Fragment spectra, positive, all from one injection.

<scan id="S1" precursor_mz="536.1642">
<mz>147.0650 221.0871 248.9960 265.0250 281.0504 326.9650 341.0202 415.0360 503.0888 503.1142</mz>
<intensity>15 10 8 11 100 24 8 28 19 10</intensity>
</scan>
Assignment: Reads as siloxane background ion. Confidence 0.95. Observed at 1954 s.

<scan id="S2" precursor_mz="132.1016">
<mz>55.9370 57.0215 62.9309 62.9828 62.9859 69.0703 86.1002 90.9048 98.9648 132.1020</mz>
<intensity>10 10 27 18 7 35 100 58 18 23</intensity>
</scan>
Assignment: Tentatively Leucine, CC(C)CC(N)C(=O)O or a related isomer (C6H13NO2, [M+H]+). Some main peaks are unassigned, so the spectrum may be mixed. Observed at 1955 s.

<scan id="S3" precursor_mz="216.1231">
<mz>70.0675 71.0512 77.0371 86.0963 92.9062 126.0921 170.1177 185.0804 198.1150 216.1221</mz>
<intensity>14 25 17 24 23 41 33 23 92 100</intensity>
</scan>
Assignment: Ion formula C10H18NO4+; adduct and structure open. This scan alone may not settle the call. Observed at 1955 s.

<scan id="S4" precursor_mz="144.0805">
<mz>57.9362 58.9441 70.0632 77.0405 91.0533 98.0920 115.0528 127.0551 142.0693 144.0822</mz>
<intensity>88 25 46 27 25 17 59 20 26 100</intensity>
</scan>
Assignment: Tentative composition C10H10N+. This spectrum alone may not be enough to confirm it. Some main peaks are unassigned, so the spectrum may be mixed. Observed at 1956 s.

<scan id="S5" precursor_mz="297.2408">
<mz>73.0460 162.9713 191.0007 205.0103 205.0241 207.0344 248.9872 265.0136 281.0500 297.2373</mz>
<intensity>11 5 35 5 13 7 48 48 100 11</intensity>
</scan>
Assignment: Reads as siloxane background ion. Confidence 0.95. Observed at 1956 s.

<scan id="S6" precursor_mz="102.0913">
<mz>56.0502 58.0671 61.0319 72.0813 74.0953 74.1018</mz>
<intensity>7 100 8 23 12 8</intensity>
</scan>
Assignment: Tentative composition C5H12NO+. This spectrum alone may not be enough to confirm it. Some main peaks are unassigned, so the spectrum may be mixed. Observed at 1957 s.

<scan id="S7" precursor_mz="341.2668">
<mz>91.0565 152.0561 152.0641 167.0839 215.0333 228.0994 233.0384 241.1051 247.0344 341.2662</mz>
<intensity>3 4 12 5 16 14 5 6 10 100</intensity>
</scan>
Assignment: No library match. No formula scored well. Observed at 1957 s.

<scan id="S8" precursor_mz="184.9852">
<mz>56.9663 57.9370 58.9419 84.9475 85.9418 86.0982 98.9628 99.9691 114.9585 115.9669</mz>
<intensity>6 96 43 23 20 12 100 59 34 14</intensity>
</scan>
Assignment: Reads as inorganic or metal-containing ion. Confidence 0.80. Observed at 1958 s.

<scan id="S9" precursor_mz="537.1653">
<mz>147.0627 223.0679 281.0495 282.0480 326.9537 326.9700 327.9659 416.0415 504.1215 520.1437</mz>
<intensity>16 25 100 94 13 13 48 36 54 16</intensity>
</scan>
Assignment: Reads as siloxane background ion. Confidence 0.95. Observed at 1958 s.

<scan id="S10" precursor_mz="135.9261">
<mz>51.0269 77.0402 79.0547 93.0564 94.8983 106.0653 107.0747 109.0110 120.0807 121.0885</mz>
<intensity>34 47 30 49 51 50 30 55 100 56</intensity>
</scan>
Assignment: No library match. No formula scored well. Observed at 1959 s.

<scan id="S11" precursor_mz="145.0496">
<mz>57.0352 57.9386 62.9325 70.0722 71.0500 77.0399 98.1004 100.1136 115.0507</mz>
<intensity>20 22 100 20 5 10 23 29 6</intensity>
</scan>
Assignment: Tentative composition C6H9O4+. Some main peaks are unassigned, so the spectrum may be mixed. Observed at 1959 s.

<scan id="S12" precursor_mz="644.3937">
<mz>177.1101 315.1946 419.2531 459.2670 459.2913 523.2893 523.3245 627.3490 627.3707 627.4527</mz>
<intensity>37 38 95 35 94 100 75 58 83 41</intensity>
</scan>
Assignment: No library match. No formula scored well. Precursor loses NH3 to 627.3707. Observed at 1961 s.

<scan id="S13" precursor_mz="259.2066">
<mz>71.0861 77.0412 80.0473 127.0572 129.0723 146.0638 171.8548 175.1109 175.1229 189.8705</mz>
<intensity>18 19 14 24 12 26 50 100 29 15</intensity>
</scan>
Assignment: Tentative composition C18H27O+. Observed at 1969 s.

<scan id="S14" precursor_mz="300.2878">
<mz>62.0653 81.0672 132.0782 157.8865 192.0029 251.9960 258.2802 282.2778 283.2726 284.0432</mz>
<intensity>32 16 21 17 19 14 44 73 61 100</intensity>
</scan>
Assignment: Tentative composition C18H38NO2+. This spectrum alone may not be enough to confirm it. Some main peaks are unassigned, so the spectrum may be mixed. Observed at 1969 s.

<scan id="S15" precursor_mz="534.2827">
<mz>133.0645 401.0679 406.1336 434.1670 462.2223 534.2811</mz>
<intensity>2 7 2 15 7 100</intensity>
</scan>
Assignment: Tentative composition C35H37N2O3+. What was isolated is the M+1 isotope of that ion. Observed at 1970 s.

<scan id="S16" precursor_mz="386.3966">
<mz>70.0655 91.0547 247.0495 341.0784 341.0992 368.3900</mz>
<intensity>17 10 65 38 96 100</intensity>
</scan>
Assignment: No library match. No formula scored well. Low-mass fragments fit 91.0547 C7H7+, 70.0655 C4H8N+. Possible markers: 70.0655 (proline immonium). Observed at 1974 s.

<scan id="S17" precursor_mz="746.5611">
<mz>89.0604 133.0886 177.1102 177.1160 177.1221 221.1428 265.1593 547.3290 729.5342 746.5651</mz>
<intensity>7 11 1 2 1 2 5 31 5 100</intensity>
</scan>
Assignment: Tentative composition C37H80NO13+. Observed at 1974 s.

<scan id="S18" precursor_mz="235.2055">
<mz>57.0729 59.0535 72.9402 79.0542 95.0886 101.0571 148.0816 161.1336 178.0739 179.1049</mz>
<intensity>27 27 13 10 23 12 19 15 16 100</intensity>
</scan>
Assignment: Tentative composition C16H27O+. This spectrum alone may not be enough to confirm it. Observed at 1975 s.

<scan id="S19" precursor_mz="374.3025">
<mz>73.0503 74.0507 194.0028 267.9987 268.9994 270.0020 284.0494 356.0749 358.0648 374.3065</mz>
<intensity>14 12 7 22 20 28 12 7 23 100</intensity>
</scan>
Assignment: Tentative composition C22H41NNaO2+. Another ion of the same compound would help confirm this. Observed at 1975 s.

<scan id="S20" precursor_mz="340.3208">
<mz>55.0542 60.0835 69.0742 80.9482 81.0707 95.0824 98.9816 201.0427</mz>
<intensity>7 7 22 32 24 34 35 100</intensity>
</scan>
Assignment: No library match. No formula scored well. Low-mass fragments fit 81.0707 C6H9+, 55.0542 C4H7+. Observed at 1976 s.

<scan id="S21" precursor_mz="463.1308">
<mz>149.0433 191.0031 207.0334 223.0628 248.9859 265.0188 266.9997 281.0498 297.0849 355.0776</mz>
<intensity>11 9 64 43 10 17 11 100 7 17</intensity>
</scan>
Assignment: Reads as siloxane background ion. Confidence 0.95. Observed at 1977 s.

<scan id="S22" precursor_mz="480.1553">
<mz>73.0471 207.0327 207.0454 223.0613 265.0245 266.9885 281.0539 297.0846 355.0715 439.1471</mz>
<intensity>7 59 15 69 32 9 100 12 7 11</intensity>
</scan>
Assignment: Reads as siloxane background ion. Confidence 0.95. Observed at 1978 s.

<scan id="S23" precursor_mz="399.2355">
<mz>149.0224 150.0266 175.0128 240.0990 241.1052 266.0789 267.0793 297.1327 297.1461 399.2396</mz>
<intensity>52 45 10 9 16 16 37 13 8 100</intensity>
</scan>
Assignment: Tentative composition C24H32NO4+. What was isolated is the M+1 isotope of that ion. Observed at 1979 s.

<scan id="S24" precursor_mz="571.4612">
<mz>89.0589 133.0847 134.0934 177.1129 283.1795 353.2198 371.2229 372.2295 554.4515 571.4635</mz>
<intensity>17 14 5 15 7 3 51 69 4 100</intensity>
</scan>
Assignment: Tentative composition C29H64NO9+. What was isolated is the M+1 isotope of that ion. Observed at 1984 s.

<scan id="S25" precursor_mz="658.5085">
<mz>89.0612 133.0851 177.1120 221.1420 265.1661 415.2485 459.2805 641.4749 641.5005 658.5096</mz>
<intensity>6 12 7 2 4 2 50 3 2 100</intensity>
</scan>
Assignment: Tentative composition C33H72NO11+. Confidence 0.71. Observed at 1984 s.
Possible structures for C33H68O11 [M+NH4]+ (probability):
CCCCCCCCCCCC(C)OCCOCCOCCOCCOCCOCCOCCOCCOCCOCCO: 0.28
C13-Alcohol-10-ethoxylate, CCCCCCCCCCCCCOCCOCCOCCOCCOCCOCCOCCOCCOCCOCCO: 0.10
not listed: 0.62
Peak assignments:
658.5096 = C33H72NO11+ precursor
459.2805 = C20H43O11+
265.1661 = C12H25O6+
177.1120 = C8H17O4+
133.0851 = C6H13O3+

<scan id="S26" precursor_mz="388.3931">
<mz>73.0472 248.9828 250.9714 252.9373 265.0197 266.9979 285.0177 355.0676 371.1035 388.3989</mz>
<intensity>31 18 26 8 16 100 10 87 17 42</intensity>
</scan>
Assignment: Tentative composition C27H50N+. Some main peaks are unassigned, so the spectrum may be mixed. Observed at 1988 s.

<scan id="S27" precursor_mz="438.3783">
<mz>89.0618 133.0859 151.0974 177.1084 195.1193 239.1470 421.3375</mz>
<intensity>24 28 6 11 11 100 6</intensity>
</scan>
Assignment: Ion formula C23H52NO6+; adduct and structure open. This scan alone may not settle the call. Observed at 1989 s.

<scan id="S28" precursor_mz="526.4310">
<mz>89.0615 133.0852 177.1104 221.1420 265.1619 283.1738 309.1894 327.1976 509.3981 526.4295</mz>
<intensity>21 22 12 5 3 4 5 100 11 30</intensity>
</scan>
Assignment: Tentative composition C27H60NO8+. This scan alone may not settle the call. Some main peaks are unassigned, so the spectrum may be mixed. Observed at 1993 s.

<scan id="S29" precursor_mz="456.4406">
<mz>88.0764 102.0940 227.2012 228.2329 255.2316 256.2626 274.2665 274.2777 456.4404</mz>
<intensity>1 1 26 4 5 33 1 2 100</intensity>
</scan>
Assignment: Tentative composition C28H58NO3+. Confidence 0.83. Observed at 1994 s.
Peak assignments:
456.4404 = C28H58NO3+ precursor
256.2626 = C16H34NO+
255.2316 = C16H31O2+
228.2329 = C14H30NO+
227.2012 = C14H27O2+

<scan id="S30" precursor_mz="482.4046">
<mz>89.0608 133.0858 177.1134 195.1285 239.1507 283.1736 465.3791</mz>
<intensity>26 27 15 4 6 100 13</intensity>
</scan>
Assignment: Ion C25H56NO7+, likely [M+NH4]+ of C25H52O7; structure open. Observed at 1994 s.

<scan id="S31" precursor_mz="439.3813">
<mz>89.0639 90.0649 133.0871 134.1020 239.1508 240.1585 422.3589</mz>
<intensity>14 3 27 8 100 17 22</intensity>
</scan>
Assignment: Tentative composition C23H52NO6+. What was isolated is the M+1 isotope of that ion. Confidence 0.52. Observed at 1995 s.

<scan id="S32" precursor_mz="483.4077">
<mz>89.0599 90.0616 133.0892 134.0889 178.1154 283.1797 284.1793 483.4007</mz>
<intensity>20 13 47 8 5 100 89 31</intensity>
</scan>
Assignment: Tentative composition C25H56NO7+. What was isolated is the M+1 isotope of that ion. Observed at 1995 s.

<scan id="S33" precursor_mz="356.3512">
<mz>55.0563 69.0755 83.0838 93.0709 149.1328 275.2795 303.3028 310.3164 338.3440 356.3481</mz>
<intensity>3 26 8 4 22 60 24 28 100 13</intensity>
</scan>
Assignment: Ion formula C22H46NO2+; adduct and structure open. Observed at 1996 s.

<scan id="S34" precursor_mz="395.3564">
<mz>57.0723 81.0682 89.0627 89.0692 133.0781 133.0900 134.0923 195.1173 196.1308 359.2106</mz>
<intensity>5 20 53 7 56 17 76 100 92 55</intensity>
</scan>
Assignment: Ion formula C21H48NO5+; adduct and structure open. What was isolated is the M+1 isotope of that ion. Observed at 1997 s.

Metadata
Source given for the study: vinegar
Mass spectrometer: Agilent 5977B,  TripleTOF5600
Material: commercial vinegar
Project: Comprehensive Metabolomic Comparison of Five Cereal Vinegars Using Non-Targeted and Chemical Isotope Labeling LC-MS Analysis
